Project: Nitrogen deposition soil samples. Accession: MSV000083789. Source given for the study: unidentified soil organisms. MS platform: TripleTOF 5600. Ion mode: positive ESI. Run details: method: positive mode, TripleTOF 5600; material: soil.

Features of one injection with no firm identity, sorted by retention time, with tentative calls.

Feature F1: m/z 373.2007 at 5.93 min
91.0580 | 11
105.0690 | 29 [C8H9+]
107.0466 | 26
107.0896 | 11
117.0737 | 7
119.0851 | 12 [C9H11+]
121.0662 | 19 [C8H9O+]
131.0453 | 10
133.0634 | 100 [C9H9O+]
135.0806 | 8 [C9H11O+]
145.0630 | 16
147.0788 | 19
163.0741 | 25 [C10H11O2+]
165.0896 | 21 [C10H13O2+]
181.0838 | 36
252.9680 | 18
267.0153 | 29
357.0600 | 17
Result: Likely formula C22H28O5 ([M+H]+, ion C22H29O5+).

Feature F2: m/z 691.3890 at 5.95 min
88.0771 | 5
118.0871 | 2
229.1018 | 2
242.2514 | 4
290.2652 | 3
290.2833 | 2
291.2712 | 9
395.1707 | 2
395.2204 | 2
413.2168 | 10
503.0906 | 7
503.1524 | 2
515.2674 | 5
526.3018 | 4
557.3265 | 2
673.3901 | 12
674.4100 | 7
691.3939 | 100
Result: Fragments with one fitting formula: 118.0871 C5H12NO2+, 88.0771 C4H10NO+. Formula: undetermined. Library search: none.

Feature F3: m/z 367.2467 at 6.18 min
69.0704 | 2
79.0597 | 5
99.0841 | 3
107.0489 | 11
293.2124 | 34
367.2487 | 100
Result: Fragments with one fitting formula: 69.0704 C5H9+. Ranked ion formulas (unconfirmed): C21H35O5+ 0.48. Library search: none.

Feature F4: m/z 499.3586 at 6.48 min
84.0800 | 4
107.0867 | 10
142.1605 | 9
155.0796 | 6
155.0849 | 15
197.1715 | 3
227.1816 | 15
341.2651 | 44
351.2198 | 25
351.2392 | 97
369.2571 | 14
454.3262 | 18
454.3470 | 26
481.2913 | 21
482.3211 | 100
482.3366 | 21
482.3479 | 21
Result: Fragments with one fitting formula: 142.1605 C9H20N+, 107.0867 C8H11+. Formula: undetermined. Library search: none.

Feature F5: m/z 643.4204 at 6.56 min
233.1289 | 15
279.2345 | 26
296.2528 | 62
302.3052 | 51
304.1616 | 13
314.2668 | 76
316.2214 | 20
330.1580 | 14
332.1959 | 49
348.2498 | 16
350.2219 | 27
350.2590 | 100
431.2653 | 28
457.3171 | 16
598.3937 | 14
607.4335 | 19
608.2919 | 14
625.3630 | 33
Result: Formula: undetermined. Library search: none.

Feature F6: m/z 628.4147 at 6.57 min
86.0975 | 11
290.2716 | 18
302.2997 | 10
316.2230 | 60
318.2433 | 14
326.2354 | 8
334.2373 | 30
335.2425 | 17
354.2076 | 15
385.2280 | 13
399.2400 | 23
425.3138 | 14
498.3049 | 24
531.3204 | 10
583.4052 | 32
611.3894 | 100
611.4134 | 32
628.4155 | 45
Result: Neutral losses: NH3 to 611.3894. Fragments with one fitting formula: 86.0975 C5H12N+. Formula: undetermined. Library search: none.

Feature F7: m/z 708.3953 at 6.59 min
99.0484 | 4
145.0284 | 6 [C9H5O2+]
177.0587 | 8
237.1306 | 3
251.1812 | 7 [C19H23+]
257.1473 | 5
269.1896 | 11 [C19H25O+]
279.1783 | 5 [C13H27O6+]
287.2061 | 6
294.2511 | 17
297.1825 | 13 [C20H25O2+]
315.1963 | 97 [C20H27O3+]
333.2069 | 100 [C20H29O4+]
333.2325 | 6
334.2517 | 10 [C24H32N+]
336.2567 | 36
395.1666 | 13 [C20H27O8+]
395.1947 | 14
Result: Tentative composition C37H58NO12+.
Structure candidates for C37H54O12 [M+NH4]+, most likely first: Moriniafungin, COC1C(C)OC(OCC23CC4C(C)CCC4C4(C=O)CC2C=C(C(C)C)C43C(=O)O)C(O)C12OC(=O)C(CCCCCCCC(=O)O)O2 (14%) | something else (86%)

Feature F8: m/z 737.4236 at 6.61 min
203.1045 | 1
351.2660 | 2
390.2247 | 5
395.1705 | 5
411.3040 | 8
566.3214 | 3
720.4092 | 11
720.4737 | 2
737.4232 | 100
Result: Formula: undetermined. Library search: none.

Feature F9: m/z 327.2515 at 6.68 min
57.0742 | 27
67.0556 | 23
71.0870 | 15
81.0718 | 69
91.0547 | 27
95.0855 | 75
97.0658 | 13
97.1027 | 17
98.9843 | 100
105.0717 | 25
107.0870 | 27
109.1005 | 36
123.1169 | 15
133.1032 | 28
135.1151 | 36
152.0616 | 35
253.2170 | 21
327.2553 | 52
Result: Likely formula C19H34O4 ([M+H]+, ion C19H35O4+).

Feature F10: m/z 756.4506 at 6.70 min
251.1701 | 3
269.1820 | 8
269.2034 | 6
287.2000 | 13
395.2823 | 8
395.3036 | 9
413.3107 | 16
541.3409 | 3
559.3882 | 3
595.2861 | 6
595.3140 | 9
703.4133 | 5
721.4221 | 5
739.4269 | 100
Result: Neutral losses: NH3 to 739.4269. Formula: undetermined. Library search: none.

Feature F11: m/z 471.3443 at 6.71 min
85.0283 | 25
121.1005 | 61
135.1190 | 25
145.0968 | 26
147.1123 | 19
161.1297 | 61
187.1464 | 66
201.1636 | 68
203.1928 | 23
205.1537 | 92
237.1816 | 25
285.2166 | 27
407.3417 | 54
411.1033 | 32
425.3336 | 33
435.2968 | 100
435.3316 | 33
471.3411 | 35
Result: Fragments with one fitting formula: 85.0283 C4H5O2+. Ranked ion formulas (unconfirmed): C25H47N2O6+ 0.12. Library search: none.

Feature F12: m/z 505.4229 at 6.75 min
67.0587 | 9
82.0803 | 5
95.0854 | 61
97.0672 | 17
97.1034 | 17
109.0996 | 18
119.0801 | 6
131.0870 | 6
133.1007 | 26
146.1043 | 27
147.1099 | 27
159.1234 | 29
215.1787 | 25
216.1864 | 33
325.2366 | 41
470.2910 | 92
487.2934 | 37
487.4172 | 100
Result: Fragments with one fitting formula: 119.0801 C4H11N2O2+, 95.0854 C7H11+. Formula: undetermined. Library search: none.

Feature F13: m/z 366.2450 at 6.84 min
69.0450 | 9
81.0679 | 8
101.0615 | 4
105.0691 | 4 [C8H9+]
133.0630 | 10
302.2251 | 95
320.2121 | 15
348.2338 | 100 [C21H31FNO2+ (loss of H2O)]
349.2737 | 4
Result: Tentatively Florbenazine, COc1cc2c(cc1OCCCF)CCN1CC(CC(C)C)C(O)CC21 (C21H32FNO3, [M+H]+).
Structure candidates for C21H32FNO3 [M+H]+, most likely first: Florbenazine, COc1cc2c(cc1OCCCF)CCN1CC(CC(C)C)C(O)CC21 (53%) | something else (47%)

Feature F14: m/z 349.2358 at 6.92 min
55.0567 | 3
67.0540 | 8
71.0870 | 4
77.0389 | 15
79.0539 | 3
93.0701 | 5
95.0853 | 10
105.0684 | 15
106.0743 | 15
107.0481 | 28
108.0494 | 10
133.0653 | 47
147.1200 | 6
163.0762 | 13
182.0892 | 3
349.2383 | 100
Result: Fragments with one fitting formula: 93.0701 C7H9+, 77.0389 C6H5+, 71.0870 C5H11+. Formula: undetermined. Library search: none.

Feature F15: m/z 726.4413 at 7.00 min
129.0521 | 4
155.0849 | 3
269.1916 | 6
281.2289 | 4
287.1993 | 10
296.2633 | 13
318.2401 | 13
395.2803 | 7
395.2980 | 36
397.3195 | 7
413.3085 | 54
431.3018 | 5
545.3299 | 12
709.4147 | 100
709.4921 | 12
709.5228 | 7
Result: Neutral losses: NH3 to 709.4147. Ranked ion formulas (unconfirmed): C48H57FN3O2+ 0.12. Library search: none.

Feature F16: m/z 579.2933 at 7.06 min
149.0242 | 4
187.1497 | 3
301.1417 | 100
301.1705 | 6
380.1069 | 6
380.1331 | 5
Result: Likely formula C16H22O4 ([2M+Na]+, ion C32H44NaO8+). Another ion of the same compound would help confirm this.

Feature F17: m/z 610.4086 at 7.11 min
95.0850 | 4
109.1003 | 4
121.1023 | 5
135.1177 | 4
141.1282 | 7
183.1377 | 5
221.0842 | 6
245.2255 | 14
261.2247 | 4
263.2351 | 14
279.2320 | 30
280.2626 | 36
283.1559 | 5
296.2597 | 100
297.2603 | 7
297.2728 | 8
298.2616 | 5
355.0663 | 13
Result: Ranked ion formulas (unconfirmed): C30H61NO9P+ 0.32. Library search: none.

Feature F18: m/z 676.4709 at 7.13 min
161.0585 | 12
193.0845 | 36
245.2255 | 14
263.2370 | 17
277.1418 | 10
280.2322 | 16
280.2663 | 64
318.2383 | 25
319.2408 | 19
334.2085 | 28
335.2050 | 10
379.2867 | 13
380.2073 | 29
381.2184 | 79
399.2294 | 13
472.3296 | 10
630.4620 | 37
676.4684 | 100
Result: Neutral losses: CH2O2 to 630.4620. Formula: undetermined. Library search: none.

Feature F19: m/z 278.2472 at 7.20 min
55.0563 | 29
67.0563 | 84
79.0557 | 57 [C6H7+ (loss of C12H25NO)]
81.0707 | 100 [C6H9+ (loss of C12H23NO)]
91.0557 | 22 [C7H7+ (loss of C11H25NO)]
93.0711 | 55 [C7H9+ (loss of C11H23NO)]
95.0868 | 82 [C7H11+ (loss of C11H21NO)]
105.0696 | 33 [C8H9+ (loss of C10H23NO)]
107.0867 | 38 [C8H11+ (loss of C10H21NO)]
109.1000 | 40 [C8H13+ (loss of C10H19NO)]
121.1023 | 27 [C9H13+ (loss of C9H19NO)]
145.0958 | 48
147.1161 | 24 [C11H15+ (loss of C7H17NO)]
149.0244 | 48
159.1234 | 28
173.1317 | 38
261.2226 | 62 [C18H29O+ (loss of NH3)]
278.2459 | 66 [precursor]
Result: Tentatively the lipid FA 18:3 amide (C18H31NO, [M+H]+).

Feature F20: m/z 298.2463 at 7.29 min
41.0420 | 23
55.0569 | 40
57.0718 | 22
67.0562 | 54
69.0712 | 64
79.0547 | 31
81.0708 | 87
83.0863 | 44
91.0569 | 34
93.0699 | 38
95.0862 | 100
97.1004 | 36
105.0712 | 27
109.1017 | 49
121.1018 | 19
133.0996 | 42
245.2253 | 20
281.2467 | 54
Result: Fragments with one fitting formula: 97.1004 C7H13+, 95.0862 C7H11+, 93.0699 C7H9+, 83.0863 C6H11+, 81.0708 C6H9+, 79.0547 C6H7+, 69.0712 C5H9+. Formula: undetermined. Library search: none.

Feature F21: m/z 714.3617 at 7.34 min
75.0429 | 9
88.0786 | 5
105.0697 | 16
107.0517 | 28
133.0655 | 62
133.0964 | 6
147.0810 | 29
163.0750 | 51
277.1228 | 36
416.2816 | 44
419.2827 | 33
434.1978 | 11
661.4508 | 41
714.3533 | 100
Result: Fragments with one fitting formula: 133.0964 C5H13N2O2+, 105.0697 C8H9+, 75.0429 C3H7O2+. Formula: undetermined. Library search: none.

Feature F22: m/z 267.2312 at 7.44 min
41.0405 | 23
55.0565 | 30
57.0713 | 15 [C4H9+]
67.0543 | 66 [C5H7+]
69.0705 | 17 [C5H9+ (loss of C12H22O2)]
79.0536 | 50 [C6H7+ (loss of C11H24O2)]
81.0715 | 100
91.0568 | 46
93.0708 | 66 [C7H9+ (loss of C10H22O2)]
95.0858 | 84 [C7H11+ (loss of C10H20O2)]
105.0690 | 31 [C8H9+ (loss of C9H22O2)]
109.1002 | 27 [C8H13+ (loss of C9H18O2)]
111.1181 | 16 [C8H15+ (loss of C9H16O2)]
119.0857 | 28 [C9H11+ (loss of C8H20O2)]
121.0976 | 28
133.1006 | 23 [C10H13+ (loss of C7H18O2)]
149.1348 | 25
161.1310 | 35
Result: Composition C17H31O2+; not identified further.

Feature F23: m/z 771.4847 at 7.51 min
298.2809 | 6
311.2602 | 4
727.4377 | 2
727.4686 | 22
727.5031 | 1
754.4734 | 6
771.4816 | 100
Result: Tentative composition C39H72NaO13+. Another ion of the same compound would help confirm this.

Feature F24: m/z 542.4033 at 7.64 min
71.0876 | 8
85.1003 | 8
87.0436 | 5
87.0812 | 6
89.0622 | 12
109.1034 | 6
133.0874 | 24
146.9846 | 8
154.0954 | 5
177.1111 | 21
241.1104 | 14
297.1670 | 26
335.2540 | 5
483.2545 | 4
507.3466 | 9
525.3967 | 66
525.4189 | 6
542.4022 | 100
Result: Fragments with one fitting formula: 87.0436 C4H7O2+, 85.1003 C6H13+. Formula: undetermined. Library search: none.

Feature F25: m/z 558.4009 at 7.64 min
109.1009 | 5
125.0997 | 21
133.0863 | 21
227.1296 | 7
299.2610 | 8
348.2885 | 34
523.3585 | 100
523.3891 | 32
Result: Ranked ion formulas (unconfirmed): C30H56NO8+ 0.31. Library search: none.
